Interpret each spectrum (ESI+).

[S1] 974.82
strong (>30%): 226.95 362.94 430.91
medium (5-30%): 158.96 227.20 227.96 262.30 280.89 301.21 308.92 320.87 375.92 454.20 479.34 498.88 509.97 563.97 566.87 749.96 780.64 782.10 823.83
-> Ion formula probably C63H108NO6+. It comes off at 11.8 min.

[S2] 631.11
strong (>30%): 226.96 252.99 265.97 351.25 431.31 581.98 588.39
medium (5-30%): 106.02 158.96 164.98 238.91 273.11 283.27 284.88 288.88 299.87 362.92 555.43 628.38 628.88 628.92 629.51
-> Likely inorganic or metal-containing ion. It comes off at 12.1 min.

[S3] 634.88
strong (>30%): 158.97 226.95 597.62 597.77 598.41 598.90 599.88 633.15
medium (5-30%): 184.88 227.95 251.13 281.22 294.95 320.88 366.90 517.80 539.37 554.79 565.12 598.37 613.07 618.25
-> Likely inorganic or metal-containing ion. It comes off at 12.2 min.

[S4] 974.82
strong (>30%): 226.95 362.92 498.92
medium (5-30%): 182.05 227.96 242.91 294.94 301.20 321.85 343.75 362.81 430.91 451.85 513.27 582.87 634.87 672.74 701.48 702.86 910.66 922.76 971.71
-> Ion formula probably C63H108NO6+. It comes off at 12.2 min.

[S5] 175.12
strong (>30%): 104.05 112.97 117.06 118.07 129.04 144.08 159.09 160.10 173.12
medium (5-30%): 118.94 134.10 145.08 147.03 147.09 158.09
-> Ion formula probably C11H15N2+. The call may need more than this one scan. It comes off at 12.2 min.

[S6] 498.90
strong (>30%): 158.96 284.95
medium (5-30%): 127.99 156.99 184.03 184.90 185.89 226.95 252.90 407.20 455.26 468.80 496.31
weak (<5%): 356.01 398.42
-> Likely inorganic or metal-containing ion. It comes off at 12.3 min.

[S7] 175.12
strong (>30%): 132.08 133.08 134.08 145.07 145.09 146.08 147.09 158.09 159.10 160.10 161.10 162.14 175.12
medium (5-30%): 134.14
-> Ion formula probably C11H15N2+. This scan alone may not settle the call. It comes off at 12.3 min.

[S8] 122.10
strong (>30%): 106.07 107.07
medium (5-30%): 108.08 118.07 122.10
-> Ion formula C8H12N+; adduct and structure open. It comes off at 12.3 min.

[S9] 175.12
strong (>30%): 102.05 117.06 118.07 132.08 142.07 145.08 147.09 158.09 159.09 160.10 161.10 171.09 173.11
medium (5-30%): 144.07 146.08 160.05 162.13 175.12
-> Ion formula probably C11H15N2+. This scan alone may not settle the call. It comes off at 12.3 min.

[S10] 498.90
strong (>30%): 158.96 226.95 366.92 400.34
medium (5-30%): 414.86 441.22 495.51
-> Likely inorganic or metal-containing ion. It comes off at 12.4 min.

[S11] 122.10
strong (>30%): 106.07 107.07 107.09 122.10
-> Ion formula C8H12N+; adduct and structure open. This scan alone may not settle the call. It comes off at 12.4 min.

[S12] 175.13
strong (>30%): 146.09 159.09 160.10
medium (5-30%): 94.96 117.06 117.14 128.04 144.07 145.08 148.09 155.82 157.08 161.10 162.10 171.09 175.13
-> Ion formula probably C11H15N2+. This scan alone may not settle the call. It comes off at 12.4 min.

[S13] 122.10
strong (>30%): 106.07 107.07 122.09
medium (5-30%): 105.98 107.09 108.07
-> Tentatively N,N-Dimethylaniline, CN(C)c1ccccc1 (C8H11N, [M+H]+). It comes off at 12.4 min.
Structure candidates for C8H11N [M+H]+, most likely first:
  N,N-Dimethylaniline, CN(C)c1ccccc1, p=65%
  none of these, p=35%

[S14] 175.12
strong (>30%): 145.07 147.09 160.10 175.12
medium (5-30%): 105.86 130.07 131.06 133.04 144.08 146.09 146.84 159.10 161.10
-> Likely formula C11H14N2 ([M+H]+, ion C11H15N2+). It comes off at 12.4 min.

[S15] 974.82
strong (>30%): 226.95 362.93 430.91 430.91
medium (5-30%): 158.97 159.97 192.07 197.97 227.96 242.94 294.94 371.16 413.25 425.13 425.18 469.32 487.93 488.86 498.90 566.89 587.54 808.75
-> Ion formula probably C63H108NO6+. It comes off at 12.5 min.

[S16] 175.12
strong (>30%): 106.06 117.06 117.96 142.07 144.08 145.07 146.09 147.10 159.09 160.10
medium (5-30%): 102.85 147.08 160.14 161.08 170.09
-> Ion formula probably C11H15N2+. This scan alone may not settle the call. It comes off at 12.5 min.

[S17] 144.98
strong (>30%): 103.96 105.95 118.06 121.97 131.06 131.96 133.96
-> Likely inorganic or metal-containing ion. It comes off at 12.5 min.

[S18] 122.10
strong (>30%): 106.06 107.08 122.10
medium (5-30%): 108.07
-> Tentatively N,N-Dimethylaniline, CN(C)c1ccccc1 (C8H11N, [M+H]+). Class: Pyridines and derivatives. This scan alone may not settle the call. It comes off at 12.6 min.
Structure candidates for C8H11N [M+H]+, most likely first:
  N,N-Dimethylaniline, CN(C)c1ccccc1, p=54%
  2,4,6-Trimethylpyridine, Cc1cc(C)nc(C)c1, p=5%
  none of these, p=41%

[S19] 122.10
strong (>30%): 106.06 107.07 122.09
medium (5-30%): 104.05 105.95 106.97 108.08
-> Ion formula C8H12N+; adduct and structure open. It comes off at 12.6 min.

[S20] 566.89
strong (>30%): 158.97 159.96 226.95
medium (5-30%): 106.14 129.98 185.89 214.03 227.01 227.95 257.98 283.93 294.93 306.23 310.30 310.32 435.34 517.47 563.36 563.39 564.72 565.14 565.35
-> Likely salt cluster ion: C8O8F12Na5+. This scan alone may not settle the call. It comes off at 12.7 min.

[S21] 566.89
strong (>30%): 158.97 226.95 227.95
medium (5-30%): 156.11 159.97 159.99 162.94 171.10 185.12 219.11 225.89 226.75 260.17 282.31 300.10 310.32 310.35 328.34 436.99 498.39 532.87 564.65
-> Likely salt cluster ion: C8O8F12Na5+. This scan alone may not settle the call. It comes off at 12.7 min.

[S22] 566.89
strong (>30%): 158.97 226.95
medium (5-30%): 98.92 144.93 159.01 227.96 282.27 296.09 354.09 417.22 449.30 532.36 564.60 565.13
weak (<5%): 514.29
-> Likely salt cluster ion: C8O8F12Na5+. It comes off at 12.7 min.

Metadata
MS platform: impact
Run type: blank
Data set: Psychotria Plant Extracts
